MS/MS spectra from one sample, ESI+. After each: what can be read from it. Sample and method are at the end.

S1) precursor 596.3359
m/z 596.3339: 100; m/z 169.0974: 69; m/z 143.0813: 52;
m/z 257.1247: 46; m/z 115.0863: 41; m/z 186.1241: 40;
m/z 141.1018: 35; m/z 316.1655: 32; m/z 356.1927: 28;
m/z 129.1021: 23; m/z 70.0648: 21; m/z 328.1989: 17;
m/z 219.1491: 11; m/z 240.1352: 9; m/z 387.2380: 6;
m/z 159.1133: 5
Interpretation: Low-mass fragments fit 143.0813 C6H11N2O2+, 115.0863 C5H11N2O+, 70.0648 C4H8N+. Possible markers: 70.0648 (proline immonium). Formula: undetermined. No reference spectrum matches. RT = 6.7 min

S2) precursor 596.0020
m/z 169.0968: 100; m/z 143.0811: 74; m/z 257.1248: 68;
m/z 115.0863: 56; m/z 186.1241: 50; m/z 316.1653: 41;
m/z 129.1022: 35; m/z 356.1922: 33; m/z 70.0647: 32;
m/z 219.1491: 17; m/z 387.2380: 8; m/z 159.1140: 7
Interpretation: Low-mass fragments fit 143.0811 C6H11N2O2+, 115.0863 C5H11N2O+, 70.0647 C4H8N+. Possible markers: 70.0647 (proline immonium). Formula: undetermined. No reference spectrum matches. RT = 6.8 min

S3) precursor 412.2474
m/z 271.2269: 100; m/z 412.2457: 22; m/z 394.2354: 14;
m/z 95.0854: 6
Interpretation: Probably LPE 13:0, C18H38NO7P, as [M+H]+. RT = 10.9 min.
Peaks: 95.0854: C7H11+; 271.2269: C16H31O3+; 394.2354: C18H37NO6P+ loss of H2O; 412.2457: C18H39NO7P+ (precursor)

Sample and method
Organism: Vibrio
Acquired on: impact II
Strain: Ofav3-11
Medium: agar
Extract: Wet
Dataset: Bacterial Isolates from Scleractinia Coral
